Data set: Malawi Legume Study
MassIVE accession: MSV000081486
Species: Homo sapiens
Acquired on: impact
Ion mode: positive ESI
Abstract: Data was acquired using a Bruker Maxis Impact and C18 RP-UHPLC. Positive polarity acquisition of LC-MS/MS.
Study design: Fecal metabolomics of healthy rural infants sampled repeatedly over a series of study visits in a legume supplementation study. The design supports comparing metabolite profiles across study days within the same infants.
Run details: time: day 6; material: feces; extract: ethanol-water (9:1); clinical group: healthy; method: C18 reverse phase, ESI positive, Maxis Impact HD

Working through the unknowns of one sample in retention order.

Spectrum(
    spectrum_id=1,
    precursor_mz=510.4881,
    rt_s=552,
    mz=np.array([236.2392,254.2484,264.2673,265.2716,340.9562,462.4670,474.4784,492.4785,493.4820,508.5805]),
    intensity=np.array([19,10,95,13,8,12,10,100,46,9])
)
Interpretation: Losses from the precursor: H2O to 492.4785. Peaks explained: 492.4785 C32H62NO2+, 264.2673 C18H34N+. A weak lead: Cer 32:1;O2, C32H63NO3, [M+H]+. (p = 0.53)

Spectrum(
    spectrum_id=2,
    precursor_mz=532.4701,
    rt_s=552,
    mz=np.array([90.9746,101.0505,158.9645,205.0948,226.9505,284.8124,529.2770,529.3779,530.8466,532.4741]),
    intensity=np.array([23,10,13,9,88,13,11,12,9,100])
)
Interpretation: Ion formula probably C32H63NNaO3+. This ion alone may not settle the call.

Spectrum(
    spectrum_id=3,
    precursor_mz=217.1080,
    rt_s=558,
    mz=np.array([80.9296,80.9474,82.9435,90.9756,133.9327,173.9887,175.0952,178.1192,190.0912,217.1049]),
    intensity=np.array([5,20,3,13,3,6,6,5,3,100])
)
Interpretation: Reads as inorganic or metal-containing ion. This scan alone may not settle the call. (p = 0.72)

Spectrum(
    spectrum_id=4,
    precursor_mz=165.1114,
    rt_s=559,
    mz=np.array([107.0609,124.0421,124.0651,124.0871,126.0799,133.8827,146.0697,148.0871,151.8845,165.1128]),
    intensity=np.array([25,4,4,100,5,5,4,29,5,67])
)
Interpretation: Candidate ion formulas, none certain: C6H14N4Na+ (24% of fragment height).

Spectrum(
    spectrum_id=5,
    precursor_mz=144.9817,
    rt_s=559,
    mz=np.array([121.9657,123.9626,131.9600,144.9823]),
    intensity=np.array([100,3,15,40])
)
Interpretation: Reads as inorganic or metal-containing ion. (p = 0.80)

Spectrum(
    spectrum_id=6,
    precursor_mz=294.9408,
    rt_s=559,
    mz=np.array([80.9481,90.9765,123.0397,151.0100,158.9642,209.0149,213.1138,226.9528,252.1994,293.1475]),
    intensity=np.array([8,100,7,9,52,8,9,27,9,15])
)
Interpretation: Reads as inorganic or metal-containing ion. (p = 0.80)

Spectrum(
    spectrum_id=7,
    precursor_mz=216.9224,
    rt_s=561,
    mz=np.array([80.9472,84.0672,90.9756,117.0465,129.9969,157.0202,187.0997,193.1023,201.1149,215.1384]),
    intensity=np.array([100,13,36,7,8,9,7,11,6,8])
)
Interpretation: Likely salt cluster ion: C2H2O4ClNa4+. This scan alone may not settle the call. (p = 0.95)

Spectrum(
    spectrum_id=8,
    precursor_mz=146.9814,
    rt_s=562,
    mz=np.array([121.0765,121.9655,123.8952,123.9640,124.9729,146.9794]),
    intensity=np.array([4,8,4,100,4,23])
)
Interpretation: Reads as inorganic or metal-containing ion. (p = 0.80)

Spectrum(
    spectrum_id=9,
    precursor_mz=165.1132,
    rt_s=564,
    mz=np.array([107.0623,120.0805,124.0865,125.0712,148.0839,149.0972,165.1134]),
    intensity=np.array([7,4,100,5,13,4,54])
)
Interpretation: Ion formula probably C8H13N4+. This scan alone may not settle the call. (p = 0.65)

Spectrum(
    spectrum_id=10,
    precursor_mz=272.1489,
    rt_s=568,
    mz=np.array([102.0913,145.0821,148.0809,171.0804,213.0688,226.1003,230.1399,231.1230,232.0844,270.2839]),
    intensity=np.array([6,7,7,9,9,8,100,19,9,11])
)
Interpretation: Candidate ion formulas, none certain: C13H22NO5+ (48% of fragment height). Assuming C13H22NO5+: fragment formulas: 231.1230 C11H19O5+, 230.1399 C11H20NO4+, 171.0804 C12H11O+.

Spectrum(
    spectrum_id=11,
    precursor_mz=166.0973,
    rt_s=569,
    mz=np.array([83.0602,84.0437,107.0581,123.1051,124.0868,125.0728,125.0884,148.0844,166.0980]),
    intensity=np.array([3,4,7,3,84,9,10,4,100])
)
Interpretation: Losses from the precursor: C2H2O to 124.0868. C8H12N3O+; most likely C8H11N3O as [M+H]+. No structure assigned. This scan alone may not settle the call. (p = 0.84)

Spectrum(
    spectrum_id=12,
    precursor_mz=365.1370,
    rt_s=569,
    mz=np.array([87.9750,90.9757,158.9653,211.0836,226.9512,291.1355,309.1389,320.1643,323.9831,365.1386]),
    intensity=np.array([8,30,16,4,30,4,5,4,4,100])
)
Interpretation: Losses from the precursor: C2H2O3 to 291.1355. Ion formula probably C20H22NaO5+. This scan alone may not settle the call.

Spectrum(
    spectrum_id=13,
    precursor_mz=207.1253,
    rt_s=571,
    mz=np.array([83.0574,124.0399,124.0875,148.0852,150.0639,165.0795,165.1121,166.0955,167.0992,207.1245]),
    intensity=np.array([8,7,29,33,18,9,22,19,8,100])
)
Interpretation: Ion formula probably C10H15N4O+. This scan alone may not settle the call.

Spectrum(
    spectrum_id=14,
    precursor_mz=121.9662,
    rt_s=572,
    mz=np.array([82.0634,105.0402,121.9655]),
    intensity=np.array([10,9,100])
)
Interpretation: Reads as inorganic or metal-containing ion. This scan alone may not settle the call. (p = 0.57)

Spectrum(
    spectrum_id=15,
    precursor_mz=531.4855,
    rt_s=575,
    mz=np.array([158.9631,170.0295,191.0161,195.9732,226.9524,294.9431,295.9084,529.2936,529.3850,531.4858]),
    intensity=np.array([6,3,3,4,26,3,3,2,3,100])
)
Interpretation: Composition C32H64N2NaO2+; not identified further. This ion alone may not settle the call.

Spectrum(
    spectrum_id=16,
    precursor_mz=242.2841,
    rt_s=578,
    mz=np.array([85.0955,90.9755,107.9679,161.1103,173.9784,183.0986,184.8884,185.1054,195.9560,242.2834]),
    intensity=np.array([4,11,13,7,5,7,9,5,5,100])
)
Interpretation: Ion formula probably C16H36N+.

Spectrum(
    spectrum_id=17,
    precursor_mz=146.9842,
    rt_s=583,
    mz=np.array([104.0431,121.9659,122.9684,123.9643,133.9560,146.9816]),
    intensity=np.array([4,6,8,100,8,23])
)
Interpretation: Reads as inorganic or metal-containing ion. (p = 0.80)

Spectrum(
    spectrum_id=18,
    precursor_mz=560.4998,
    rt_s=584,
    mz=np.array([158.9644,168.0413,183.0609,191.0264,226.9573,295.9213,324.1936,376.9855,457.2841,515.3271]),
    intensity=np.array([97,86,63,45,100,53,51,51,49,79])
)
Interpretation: Ion formula probably C36H66NO3+. This scan alone may not settle the call.

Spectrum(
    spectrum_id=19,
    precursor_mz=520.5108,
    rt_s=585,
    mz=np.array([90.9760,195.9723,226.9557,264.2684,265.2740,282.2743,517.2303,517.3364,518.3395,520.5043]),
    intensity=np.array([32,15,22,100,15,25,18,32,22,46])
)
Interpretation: Ion formula probably C34H66NO2+. Some main peaks are unassigned, so the spectrum may be mixed.

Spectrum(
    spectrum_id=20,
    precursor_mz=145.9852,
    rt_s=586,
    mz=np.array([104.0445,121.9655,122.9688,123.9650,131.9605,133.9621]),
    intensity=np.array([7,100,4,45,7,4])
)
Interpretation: Reads as inorganic or metal-containing ion. (p = 0.80)

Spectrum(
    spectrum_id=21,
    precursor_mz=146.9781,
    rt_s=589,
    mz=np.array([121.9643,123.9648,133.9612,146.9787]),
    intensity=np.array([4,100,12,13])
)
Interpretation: Reads as inorganic or metal-containing ion. (p = 0.80)

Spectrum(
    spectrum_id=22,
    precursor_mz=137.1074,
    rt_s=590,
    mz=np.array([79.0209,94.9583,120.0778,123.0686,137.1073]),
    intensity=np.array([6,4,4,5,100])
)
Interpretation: C8H13N2+; most likely C8H12N2 as [M+H]+. No structure assigned.

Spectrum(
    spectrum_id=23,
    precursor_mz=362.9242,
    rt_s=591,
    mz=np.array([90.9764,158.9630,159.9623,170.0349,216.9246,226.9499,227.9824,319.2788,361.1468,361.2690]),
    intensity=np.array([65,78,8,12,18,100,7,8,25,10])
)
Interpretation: Reads as inorganic or metal-containing ion. (p = 0.80)

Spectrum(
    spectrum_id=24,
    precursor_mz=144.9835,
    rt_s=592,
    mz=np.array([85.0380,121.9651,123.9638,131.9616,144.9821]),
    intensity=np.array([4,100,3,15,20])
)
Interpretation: Ion formula probably C5H2N2NaS+. This scan alone may not settle the call. Some main peaks are unassigned, so the spectrum may be mixed.

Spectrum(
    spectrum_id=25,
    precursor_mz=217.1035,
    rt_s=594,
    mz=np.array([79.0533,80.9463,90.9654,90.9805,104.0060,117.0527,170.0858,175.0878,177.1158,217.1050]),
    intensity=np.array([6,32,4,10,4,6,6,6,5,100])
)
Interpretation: Reads as inorganic or metal-containing ion. This scan alone may not settle the call. (p = 0.72)

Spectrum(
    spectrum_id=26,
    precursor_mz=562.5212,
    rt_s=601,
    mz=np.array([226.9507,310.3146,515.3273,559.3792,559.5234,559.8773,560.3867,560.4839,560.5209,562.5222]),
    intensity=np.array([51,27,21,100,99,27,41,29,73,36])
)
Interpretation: Ion formula probably C36H68NO3+. This scan alone may not settle the call. Some main peaks are unassigned, so the spectrum may be mixed.

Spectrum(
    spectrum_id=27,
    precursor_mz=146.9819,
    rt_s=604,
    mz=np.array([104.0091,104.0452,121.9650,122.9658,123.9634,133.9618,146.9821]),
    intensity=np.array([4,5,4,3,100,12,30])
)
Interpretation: Reads as inorganic or metal-containing ion. (p = 0.80)

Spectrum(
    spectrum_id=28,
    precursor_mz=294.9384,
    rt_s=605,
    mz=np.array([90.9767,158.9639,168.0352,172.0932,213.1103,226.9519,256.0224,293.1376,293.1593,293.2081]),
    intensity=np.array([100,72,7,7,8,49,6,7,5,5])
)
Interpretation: Reads as inorganic or metal-containing ion. (p = 0.80)

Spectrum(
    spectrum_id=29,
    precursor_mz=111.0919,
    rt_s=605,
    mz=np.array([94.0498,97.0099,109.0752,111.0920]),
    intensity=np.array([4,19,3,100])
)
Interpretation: Ion formula probably C6H11N2+.

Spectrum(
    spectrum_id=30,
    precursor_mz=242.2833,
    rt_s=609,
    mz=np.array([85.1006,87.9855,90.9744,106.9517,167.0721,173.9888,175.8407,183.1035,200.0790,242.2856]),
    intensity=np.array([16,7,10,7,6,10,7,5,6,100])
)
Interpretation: Composition C16H36N+; not identified further. This scan alone may not settle the call.
